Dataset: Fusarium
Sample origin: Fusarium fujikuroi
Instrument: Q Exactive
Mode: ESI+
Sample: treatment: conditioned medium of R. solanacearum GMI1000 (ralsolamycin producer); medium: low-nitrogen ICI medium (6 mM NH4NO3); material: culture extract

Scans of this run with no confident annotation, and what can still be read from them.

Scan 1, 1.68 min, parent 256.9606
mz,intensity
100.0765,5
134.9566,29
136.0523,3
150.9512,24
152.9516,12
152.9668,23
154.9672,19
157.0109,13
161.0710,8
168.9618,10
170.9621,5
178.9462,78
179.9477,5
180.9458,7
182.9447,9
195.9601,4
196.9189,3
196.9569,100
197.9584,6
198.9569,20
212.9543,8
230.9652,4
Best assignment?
Reads as inorganic or metal-containing ion. Confidence 0.80.

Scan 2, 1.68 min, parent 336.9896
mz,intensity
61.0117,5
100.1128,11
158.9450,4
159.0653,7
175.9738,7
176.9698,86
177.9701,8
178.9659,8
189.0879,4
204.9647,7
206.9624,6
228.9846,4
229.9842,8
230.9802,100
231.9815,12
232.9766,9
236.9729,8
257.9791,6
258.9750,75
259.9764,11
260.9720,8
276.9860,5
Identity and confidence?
Reads as inorganic or metal-containing ion. Confidence 0.80.

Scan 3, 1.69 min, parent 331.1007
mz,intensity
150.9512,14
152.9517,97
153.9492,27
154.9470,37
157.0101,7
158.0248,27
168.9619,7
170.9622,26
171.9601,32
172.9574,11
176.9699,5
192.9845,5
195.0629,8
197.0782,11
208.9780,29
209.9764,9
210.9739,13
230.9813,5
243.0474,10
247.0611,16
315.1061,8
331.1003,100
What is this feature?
Probably not a sample metabolite as such: iron adduct ion, FeC12H25N3O2S+. Confidence 0.72.

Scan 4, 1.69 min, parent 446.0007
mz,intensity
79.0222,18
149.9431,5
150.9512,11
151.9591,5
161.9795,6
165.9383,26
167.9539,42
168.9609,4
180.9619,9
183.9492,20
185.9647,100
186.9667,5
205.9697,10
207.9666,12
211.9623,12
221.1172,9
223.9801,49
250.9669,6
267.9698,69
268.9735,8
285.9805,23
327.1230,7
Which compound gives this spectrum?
Reads as inorganic or metal-containing ion. Confidence 0.80.

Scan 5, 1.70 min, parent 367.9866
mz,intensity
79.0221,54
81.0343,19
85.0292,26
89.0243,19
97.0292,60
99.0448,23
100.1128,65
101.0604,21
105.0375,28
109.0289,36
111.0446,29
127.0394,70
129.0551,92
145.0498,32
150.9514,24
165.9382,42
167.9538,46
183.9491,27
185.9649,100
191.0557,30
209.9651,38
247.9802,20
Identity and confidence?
Fragments with one fitting formula: 129.0551 C6H9O3+, 127.0394 C6H7O3+, 111.0446 C6H7O2+, 109.0289 C6H5O2+, 101.0604 C5H9O2+, 100.1128 C6H14N+, 99.0448 C5H7O2+, 97.0292 C5H5O2+, 89.0243 C3H5O3+, 85.0292 C4H5O2+, 81.0343 C5H5O+. Ranked ion formulas (unconfirmed): C9H12N3O7P2S+ 0.19. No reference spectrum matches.

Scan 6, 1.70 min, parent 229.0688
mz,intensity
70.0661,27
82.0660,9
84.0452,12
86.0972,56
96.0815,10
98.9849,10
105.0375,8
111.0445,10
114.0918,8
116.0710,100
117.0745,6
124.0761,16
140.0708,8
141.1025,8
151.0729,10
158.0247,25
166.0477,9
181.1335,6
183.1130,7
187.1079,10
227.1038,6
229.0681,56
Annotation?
Fragments with one fitting formula: 124.0761 C7H10NO+, 84.0452 C4H6NO+, 82.0660 C5H8N+, 70.0661 C4H8N+. No confident formula. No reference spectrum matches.

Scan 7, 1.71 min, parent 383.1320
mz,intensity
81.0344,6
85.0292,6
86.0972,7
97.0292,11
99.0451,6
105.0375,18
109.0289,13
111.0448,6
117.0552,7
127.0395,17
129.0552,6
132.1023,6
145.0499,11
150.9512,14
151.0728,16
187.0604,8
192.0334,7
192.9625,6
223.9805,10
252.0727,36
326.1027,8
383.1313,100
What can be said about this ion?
Fragments with one fitting formula: 129.0552 C6H9O3+, 127.0395 C6H7O3+, 117.0552 C5H9O3+, 111.0448 C6H7O2+, 109.0289 C6H5O2+, 99.0451 C5H7O2+, 97.0292 C5H5O2+, 86.0972 C5H12N+, 85.0292 C4H5O2+, 81.0344 C5H5O+. No confident formula. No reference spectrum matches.

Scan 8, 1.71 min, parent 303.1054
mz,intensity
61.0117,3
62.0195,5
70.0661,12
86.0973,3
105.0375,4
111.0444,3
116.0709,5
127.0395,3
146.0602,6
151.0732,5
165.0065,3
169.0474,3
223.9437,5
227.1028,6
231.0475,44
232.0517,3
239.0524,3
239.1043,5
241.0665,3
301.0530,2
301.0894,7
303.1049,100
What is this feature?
Fragments with one fitting formula: 127.0395 C6H7O3+, 116.0709 C5H10NO2+, 111.0444 C6H7O2+, 86.0973 C5H12N+, 70.0661 C4H8N+. No confident formula. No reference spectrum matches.

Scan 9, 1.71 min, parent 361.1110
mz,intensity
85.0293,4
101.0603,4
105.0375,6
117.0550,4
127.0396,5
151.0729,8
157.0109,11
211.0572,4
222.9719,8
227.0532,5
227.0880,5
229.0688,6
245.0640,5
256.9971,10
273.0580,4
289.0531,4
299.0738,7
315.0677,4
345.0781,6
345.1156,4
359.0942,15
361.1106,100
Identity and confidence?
Losses from the precursor: C5H8O4 to 229.0688. Fragments with one fitting formula: 127.0396 C6H7O3+, 117.0550 C5H9O3+, 101.0603 C5H9O2+, 85.0293 C4H5O2+. No confident formula. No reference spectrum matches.

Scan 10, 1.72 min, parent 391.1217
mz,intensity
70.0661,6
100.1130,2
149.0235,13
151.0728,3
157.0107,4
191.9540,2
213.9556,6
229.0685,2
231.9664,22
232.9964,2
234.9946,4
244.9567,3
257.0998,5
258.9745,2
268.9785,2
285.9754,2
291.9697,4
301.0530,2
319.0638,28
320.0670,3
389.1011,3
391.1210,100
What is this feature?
Reads as metal adduct ion. Confidence 0.62.

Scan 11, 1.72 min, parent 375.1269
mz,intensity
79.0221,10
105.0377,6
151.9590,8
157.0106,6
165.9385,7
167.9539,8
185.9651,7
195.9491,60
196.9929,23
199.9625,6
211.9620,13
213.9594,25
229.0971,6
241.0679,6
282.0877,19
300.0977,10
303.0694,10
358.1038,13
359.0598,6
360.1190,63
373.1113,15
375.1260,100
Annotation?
No confident formula. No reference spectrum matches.

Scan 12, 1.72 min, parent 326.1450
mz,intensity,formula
73.0658,12,C4H9O+
85.0293,10,C4H5O2+
89.0241,9,C3H5O3+
97.0292,11,C5H5O2+
99.0448,22,C5H7O2+
101.0241,13,C4H5O3+
103.0396,10,C4H7O3+
105.0375,11,
111.0444,10,C6H7O2+
117.0550,19,C5H9O3+
127.0394,15,C6H7O3+
129.0551,100,C6H9O3+
143.0705,14,C7H11O3+
145.0498,22,C6H9O4+
148.9559,15,
149.9544,10,
150.9513,13,
167.9538,9,
175.0604,33,C7H11O5+
191.0553,24,C7H11O6+
273.0606,15,
291.0718,22,
Which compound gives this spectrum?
Ion C12H24NO9+, likely [M+NH4]+ of C12H20O9; structure open. Confidence 0.78.

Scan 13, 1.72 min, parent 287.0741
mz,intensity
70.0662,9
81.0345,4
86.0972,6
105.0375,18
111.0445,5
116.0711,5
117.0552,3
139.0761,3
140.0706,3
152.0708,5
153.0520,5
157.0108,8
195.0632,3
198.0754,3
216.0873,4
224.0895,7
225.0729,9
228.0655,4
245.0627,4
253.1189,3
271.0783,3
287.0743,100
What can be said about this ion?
Fragments with one fitting formula: 117.0552 C5H9O3+, 116.0711 C5H10NO2+, 111.0445 C6H7O2+, 86.0972 C5H12N+, 81.0345 C5H5O+, 70.0662 C4H8N+. No confident formula. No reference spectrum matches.

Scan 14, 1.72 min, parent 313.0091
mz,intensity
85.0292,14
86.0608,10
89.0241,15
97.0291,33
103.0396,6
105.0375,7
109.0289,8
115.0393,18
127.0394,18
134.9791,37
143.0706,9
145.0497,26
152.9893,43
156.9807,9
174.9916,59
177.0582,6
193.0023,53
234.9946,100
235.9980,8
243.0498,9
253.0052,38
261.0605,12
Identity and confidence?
Fragments with one fitting formula: 109.0289 C6H5O2+, 103.0396 C4H7O3+, 97.0291 C5H5O2+, 89.0241 C3H5O3+, 86.0608 C4H8NO+, 85.0292 C4H5O2+. No confident formula. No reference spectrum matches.

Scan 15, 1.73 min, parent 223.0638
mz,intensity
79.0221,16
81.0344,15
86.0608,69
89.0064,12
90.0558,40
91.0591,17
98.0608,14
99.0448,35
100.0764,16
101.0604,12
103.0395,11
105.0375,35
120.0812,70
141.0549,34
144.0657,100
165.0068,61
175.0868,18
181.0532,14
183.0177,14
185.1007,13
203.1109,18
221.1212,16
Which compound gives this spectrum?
Losses from the precursor: C2H2O to 181.0532. Fragments with one fitting formula: 144.0657 C6H10NO3+, 120.0812 C8H10N+, 103.0395 C4H7O3+, 101.0604 C5H9O2+, 99.0448 C5H7O2+, 81.0344 C5H5O+. No confident formula. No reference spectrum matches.

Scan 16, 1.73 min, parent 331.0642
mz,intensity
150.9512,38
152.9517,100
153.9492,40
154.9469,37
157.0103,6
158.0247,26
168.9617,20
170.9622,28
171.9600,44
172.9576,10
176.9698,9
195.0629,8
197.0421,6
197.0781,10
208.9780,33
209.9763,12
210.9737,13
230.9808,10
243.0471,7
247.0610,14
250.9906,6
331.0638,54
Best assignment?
Reads as inorganic or metal-containing ion. Confidence 0.80.

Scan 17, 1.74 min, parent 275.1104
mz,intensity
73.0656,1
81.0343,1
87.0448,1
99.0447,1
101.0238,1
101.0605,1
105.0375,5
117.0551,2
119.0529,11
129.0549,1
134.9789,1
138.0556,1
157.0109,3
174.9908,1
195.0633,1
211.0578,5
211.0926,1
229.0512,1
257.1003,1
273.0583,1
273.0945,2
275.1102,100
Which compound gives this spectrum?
Fragments with one fitting formula: 138.0556 C7H8NO2+, 117.0551 C5H9O3+, 101.0605 C5H9O2+, 99.0447 C5H7O2+, 87.0448 C4H7O2+, 81.0343 C5H5O+, 73.0656 C4H9O+. Ranked ion formulas (unconfirmed): C16H19O2S+ 0.20. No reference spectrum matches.

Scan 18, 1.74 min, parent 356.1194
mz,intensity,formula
81.0344,26,C5H5O+
85.0293,28,C4H5O2+
86.0608,40,
89.0241,35,C3H5O3+
97.0292,96,C5H5O2+
99.0448,32,C5H7O2+
105.0375,34,
109.0290,48,C6H5O2+
117.0550,41,C5H9O3+
127.0394,100,C6H7O3+
129.0551,27,C6H9O3+
145.0499,34,C6H9O4+
157.0113,42,
187.0603,36,C8H11O5+
189.0765,23,C8H13O5+
191.0552,66,C7H11O6+
219.0175,30,
231.0080,23,
233.0153,51,C4H9O11+
239.0164,22,
261.0104,32,
279.0215,33,
What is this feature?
Best ion formula, uncertain: C12H22NO11+. This scan alone may not settle the call. Confidence 0.78.

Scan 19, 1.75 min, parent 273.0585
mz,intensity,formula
97.0291,6,C5H5O2+
101.0603,2,
105.0375,30,
116.0711,3,
117.0550,24,C5H9O3+
119.0529,22,
121.0766,2,
127.0872,2,
130.0499,2,
139.0368,3,
151.0728,2,
157.0109,68,C4H6NaO5+
157.0460,2,
158.0142,3,
183.0265,2,
183.0632,2,
197.0924,10,
209.0422,4,C8H10NaO5+ (loss of CH2O2 + H2O)
211.0579,11,C8H12NaO5+ (loss of CH2O3)
211.0926,2,
271.0793,3,
273.0584,100,C9H14NaO8+ (precursor)
Identity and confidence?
Ion C9H14NaO8+, likely [M+Na]+ of C9H14O8; structure open. This scan alone may not settle the call. Confidence 0.81.

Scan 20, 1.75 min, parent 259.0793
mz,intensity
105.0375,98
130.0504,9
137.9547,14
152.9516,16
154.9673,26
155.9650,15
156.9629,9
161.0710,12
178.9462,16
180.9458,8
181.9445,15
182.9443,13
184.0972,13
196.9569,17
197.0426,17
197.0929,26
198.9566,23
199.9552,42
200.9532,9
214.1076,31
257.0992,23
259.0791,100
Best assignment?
Fragments with one fitting formula: 130.0504 C5H8NO3+. No confident formula. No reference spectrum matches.

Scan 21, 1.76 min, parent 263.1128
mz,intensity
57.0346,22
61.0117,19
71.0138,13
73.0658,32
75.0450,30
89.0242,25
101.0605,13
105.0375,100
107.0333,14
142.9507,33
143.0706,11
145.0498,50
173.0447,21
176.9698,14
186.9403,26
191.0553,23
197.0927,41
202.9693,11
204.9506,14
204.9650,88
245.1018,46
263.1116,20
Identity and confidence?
Losses from the precursor: C6H10O5 to 101.0605. Fragments with one fitting formula: 101.0605 C5H9O2+, 89.0242 C3H5O3+, 75.0450 C3H7O2+, 73.0658 C4H9O+, 71.0138 C3H3O2+. No confident formula. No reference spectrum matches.

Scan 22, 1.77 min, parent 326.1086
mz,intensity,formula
73.0657,15,C4H9O+
85.0293,10,C4H5O2+
89.0242,11,C3H5O3+
97.0292,13,C5H5O2+
99.0448,24,C5H7O2+
101.0240,17,C4H5O3+
103.0396,10,C4H7O3+
105.0374,11,
117.0551,23,C5H9O3+
127.0395,18,C6H7O3+
129.0551,100,C6H9O3+
143.0705,18,C7H11O3+
145.0498,28,C6H9O4+
148.9559,23,
149.9550,14,
150.9512,15,
166.9664,10,
167.9528,10,
175.0603,56,C7H11O5+
191.0553,37,C7H11O6+
273.0613,21,C11H13O8+ (loss of 2 H2O + NH3)
291.0709,33,C11H15O9+ (loss of H2O + NH3)
What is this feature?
Ion C11H20NO10+, likely [M+NH4]+ of C11H16O10; structure open. Confidence 0.81.
